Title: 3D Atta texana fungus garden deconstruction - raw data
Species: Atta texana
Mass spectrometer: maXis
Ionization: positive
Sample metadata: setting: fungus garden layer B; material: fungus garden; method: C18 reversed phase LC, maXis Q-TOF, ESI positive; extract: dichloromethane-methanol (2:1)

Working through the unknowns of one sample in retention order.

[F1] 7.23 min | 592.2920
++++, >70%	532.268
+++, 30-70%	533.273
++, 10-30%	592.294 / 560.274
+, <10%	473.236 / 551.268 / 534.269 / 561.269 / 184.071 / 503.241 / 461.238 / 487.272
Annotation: C35H38N5O4+; most likely C35H37N5O4 as [M+H]+. No structure assigned. Confidence 0.72.
Assigned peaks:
  592.294 = C35H38N5O4+ precursor
  532.268 = C33H34N5O2+ (C2H4O2 lost)
  503.241 = C32H31N4O2+ (C3H7NO2 lost)
  184.071 = C7H10N3O3+

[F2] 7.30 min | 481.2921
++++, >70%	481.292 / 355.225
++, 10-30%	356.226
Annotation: C28H42NaO5+; most likely C28H42O5 as [M+Na]+. No structure assigned. Class: Prenol lipids. Confidence 0.82.
Chance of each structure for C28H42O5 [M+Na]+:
  Chaxine B, CC(C)C(C)C=CC(C)C1CCC2C(=CC(=O)OC3(C)CCC(O)CC3=O)C(=O)CCC21C, p=30%
  CC(C)C(C)C=CC(C)C1CCC2C(=CC(=O)OC3CCC(C)(O)C(=O)C3)C(=O)CCC21C, p=5%
  something else, p=65%

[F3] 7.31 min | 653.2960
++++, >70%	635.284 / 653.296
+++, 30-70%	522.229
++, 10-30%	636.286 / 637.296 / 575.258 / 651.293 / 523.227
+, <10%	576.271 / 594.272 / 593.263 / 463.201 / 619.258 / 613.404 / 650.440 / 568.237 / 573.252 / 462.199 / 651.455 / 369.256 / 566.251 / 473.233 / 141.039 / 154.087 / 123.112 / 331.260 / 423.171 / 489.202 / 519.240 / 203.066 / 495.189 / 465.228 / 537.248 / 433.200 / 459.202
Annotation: Ion formula probably C37H41N4O7+. Confidence 0.82.
Chance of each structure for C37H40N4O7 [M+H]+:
  Haplophytine, COc1c(C23CCN(C)C4(CCC(=O)N4c4c(O)cccc42)C3=O)cc2c(c1OC)N(C)C1C=CC34CCCN5CCC21C53OC(=O)C4, p=20%
  something else, p=80%
Assigned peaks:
  635.284 = C37H39N4O6+ (H2O lost)
  619.258 = C36H35N4O6+ (CH6O lost)
  593.263 = C36H37N2O6+ (CH4N2O lost)
  576.271 = C32H38N3O7+ (C5H3N lost)
  573.252 = C35H33N4O4+ (C2H8O3 lost)
  566.251 = C35H36NO6+ (C2H5N3O lost)
  537.248 = C32H33N4O4+ (C5H8O3 lost)
  523.227 = C35H29N3O2+•
  519.240 = C32H31N4O3+ (C5H10O4 lost)
  489.202 = C28H29N2O6+ (C9H12N2O lost)
  473.233 = C31H29N4O+ (C6H12O6 lost)
  463.201 = C30H27N2O3+ (C7H14N2O4 lost)
  459.202 = C26H27N4O4+ (C11H14O3 lost)
  423.171 = C27H23N2O3+
  369.256 = C28H33+
  203.066 = C7H11N2O5+
  154.087 = C8H12NO2+
  141.039 = C3H9O6+

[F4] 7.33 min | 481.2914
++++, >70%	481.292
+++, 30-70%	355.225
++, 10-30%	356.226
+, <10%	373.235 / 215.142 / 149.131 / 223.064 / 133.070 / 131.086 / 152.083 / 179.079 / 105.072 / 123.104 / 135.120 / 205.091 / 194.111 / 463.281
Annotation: C28H42NaO5+; most likely C28H42O5 as [M+Na]+. No structure assigned. This scan alone may not settle the call. Confidence 0.78.
Chance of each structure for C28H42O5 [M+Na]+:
  Chaxine B, CC(C)C(C)C=CC(C)C1CCC2C(=CC(=O)OC3(C)CCC(O)CC3=O)C(=O)CCC21C, p=29%
  CC(C)C(C)C=CC(C)C1CCC2C(=CC(=O)OC3CCC(C)(O)C(=O)C3)C(=O)CCC21C, p=4%
  something else, p=67%
Assigned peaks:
  481.292 = C28H42NaO5+ precursor
  463.281 = C28H40NaO4+ (H2O lost)
  215.142 = C15H19O+
  131.086 = C10H11+

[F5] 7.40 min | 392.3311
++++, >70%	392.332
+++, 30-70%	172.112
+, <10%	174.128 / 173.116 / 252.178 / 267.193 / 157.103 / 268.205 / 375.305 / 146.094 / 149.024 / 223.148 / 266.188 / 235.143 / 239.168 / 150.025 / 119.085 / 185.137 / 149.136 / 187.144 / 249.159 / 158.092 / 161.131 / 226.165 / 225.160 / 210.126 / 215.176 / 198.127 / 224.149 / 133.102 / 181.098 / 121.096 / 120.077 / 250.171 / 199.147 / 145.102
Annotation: Ion formula probably C28H42N+. This scan alone may not settle the call. Confidence 0.74.
Assigned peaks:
  392.332 = C28H42N+ precursor
  375.305 = C28H39+ (NH3 lost)
  268.205 = C19H26N+ (C9H16 lost)
  223.148 = C17H19+ (C11H23N lost)
  199.147 = C15H19+ (C13H23N lost)
  198.127 = C14H16N+ (C14H26 lost)
  174.128 = C12H16N+
  172.112 = C12H14N+
  133.102 = C10H13+
  119.085 = C9H11+

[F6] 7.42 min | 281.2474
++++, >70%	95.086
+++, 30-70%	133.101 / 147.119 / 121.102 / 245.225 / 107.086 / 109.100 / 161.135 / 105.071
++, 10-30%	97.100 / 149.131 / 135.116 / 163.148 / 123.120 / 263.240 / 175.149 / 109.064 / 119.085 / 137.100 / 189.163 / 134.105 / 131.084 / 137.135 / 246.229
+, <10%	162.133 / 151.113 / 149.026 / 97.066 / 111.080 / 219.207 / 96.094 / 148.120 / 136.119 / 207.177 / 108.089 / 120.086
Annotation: Ion formula C18H33O2+; adduct and structure open. This scan alone may not settle the call.

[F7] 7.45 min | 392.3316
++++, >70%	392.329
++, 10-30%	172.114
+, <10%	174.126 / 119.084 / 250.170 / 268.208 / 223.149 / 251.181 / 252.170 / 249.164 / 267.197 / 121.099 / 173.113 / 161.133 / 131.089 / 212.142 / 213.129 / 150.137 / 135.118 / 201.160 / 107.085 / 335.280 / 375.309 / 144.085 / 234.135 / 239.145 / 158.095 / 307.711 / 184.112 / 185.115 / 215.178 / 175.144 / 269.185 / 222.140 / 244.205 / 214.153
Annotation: Ion formula probably C28H42N+. This scan alone may not settle the call.

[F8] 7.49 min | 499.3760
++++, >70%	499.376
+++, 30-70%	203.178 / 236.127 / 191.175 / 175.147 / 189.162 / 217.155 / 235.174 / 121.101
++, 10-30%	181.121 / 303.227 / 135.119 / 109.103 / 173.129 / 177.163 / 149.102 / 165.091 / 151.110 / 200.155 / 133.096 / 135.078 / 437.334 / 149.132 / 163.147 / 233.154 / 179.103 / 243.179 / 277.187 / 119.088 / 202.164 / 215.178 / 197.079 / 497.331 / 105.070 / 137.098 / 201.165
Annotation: Ion formula C32H51O4+; adduct and structure open.

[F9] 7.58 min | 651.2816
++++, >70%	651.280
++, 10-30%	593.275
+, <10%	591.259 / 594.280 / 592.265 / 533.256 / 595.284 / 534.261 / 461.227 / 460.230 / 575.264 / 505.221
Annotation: Ion formula probably C37H39N4O7+. This scan alone may not settle the call. Confidence 0.72.
Assigned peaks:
  651.280 = C37H39N4O7+ precursor
  593.275 = C35H37N4O5+ (C2H2O2 lost)
  591.259 = C35H35N4O5+ (C2H4O2 lost)
  575.264 = C35H35N4O4+ (C2H4O3 lost)
  533.256 = C33H33N4O3+ (C4H6O4 lost)

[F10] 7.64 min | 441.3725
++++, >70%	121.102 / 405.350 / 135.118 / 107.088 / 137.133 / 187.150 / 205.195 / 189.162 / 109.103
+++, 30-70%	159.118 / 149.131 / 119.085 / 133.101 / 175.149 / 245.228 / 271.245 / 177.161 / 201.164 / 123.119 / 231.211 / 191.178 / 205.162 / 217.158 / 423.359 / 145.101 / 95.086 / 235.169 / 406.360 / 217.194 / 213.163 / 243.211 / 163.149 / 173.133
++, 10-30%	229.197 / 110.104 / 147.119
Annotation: Ion formula C30H49O2+; adduct and structure open. This scan alone may not settle the call. Confidence 0.98.
Assigned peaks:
  406.360 = C30H46+•
  405.350 = C30H45+ (2 H2O lost)
  243.211 = C18H27+ (C12H22O2 lost)
  235.169 = C15H23O2+
  231.211 = C17H27+
  217.194 = C16H25+
  217.158 = C15H21O+
  213.163 = C16H21+
  205.195 = C15H25+
  201.164 = C15H21+
  191.178 = C14H23+
  175.149 = C13H19+
  173.133 = C13H17+
  163.149 = C12H19+
  149.131 = C11H17+
  145.101 = C11H13+
  137.133 = C10H17+
  135.118 = C10H15+
  133.101 = C10H13+
  121.102 = C9H13+
  119.085 = C9H11+
  95.086 = C7H11+

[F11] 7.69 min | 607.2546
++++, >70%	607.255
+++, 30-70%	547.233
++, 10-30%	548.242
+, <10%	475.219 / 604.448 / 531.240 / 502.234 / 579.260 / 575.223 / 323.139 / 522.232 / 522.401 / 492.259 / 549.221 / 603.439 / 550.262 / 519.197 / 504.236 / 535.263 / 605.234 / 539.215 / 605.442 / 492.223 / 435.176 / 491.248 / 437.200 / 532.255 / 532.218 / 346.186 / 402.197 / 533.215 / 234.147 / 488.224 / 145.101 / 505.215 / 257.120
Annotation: Ion formula probably C35H35N4O6+. Confidence 0.60.
Assigned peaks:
  607.255 = C35H35N4O6+ precursor
  579.260 = C34H35N4O5+ (CO lost)
  547.233 = C33H31N4O4+ (C2H4O2 lost)
  539.215 = C32H31N2O6+ (C3H4N2 lost)
  531.240 = C33H31N4O3+ (C2H4O3 lost)
  502.234 = C29H32N3O5+ (C6H3NO lost)
  488.224 = C33H30NO3+ (C2H5N3O3 lost)
  437.200 = C32H25N2+ (C3H10N2O6 lost)
  435.176 = C33H23O+ (C2H12N4O5 lost)
  402.197 = C28H24N3+
  323.139 = C19H19N2O3+
  145.101 = C11H13+

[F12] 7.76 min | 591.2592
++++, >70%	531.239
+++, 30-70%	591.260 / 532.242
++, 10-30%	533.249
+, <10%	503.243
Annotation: Ion formula probably C35H35N4O5+. This scan alone may not settle the call. Confidence 0.80.
Assigned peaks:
  591.260 = C35H35N4O5+ precursor
  531.239 = C33H31N4O3+ (C2H4O2 lost)
  503.243 = C32H31N4O2+ (C3H4O3 lost)

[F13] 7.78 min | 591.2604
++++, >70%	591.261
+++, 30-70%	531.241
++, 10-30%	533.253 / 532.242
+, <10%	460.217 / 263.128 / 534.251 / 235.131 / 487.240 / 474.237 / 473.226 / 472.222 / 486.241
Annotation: Ion formula probably C35H35N4O5+. This scan alone may not settle the call. Confidence 0.75.
Assigned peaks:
  591.261 = C35H35N4O5+ precursor
  533.253 = C33H33N4O3+ (C2H2O2 lost)
  531.241 = C33H31N4O3+ (C2H4O2 lost)
  487.240 = C33H31N2O2+ (C2H4N2O3 lost)
  486.241 = C34H32NO2+ (CH3N3O3 lost)
  472.222 = C28H30N3O4+ (C7H5NO lost)

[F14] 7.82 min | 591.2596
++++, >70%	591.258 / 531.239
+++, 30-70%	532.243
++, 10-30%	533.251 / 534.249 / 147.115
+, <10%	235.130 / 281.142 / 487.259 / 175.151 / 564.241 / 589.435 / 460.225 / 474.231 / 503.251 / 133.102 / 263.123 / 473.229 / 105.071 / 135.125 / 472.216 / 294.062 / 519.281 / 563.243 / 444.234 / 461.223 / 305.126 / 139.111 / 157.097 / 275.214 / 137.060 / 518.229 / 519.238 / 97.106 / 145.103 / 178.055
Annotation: C35H35N4O5+; most likely C35H34N4O5 as [M+H]+. No structure assigned. This scan alone may not settle the call. Confidence 0.72.
Assigned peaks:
  591.258 = C35H35N4O5+ precursor
  534.249 = C34H34N2O4+•
  531.239 = C33H31N4O3+ (C2H4O2 lost)
  519.238 = C32H31N4O3+ (C3H4O2 lost)
  518.229 = C34H32NO4+ (CH3N3O lost)
  461.223 = C31H29N2O2+ (C4H6N2O3 lost)
  444.234 = C32H30NO+ (C3H5N3O4 lost)
  157.097 = C7H13N2O2+
  137.060 = C8H9O2+
  135.125 = C4H15N4O+
  133.102 = C10H13+

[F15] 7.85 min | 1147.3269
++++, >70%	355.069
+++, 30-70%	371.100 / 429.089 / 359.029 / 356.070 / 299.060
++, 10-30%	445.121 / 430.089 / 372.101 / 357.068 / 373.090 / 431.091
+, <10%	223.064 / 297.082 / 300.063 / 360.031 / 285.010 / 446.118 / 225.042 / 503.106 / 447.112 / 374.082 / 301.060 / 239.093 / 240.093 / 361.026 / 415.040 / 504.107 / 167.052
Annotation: Reads as siloxane background ion. Confidence 0.95.

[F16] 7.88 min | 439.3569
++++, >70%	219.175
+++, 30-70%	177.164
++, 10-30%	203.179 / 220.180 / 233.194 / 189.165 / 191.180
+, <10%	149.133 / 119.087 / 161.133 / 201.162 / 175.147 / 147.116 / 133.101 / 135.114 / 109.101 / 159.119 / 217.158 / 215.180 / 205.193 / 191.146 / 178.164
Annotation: C30H47O2+; most likely C30H46O2 as [M+H]+. No structure assigned. Class: Prenol lipids. Confidence 0.74.
Assigned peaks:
  219.175 = C15H23O+
  217.158 = C15H21O+
  215.180 = C16H23+
  203.179 = C15H23+
  191.180 = C14H23+
  177.164 = C13H21+
  175.147 = C13H19+
  161.133 = C12H17+
  149.133 = C11H17+
  147.116 = C11H15+
  133.101 = C10H13+
  109.101 = C8H13+
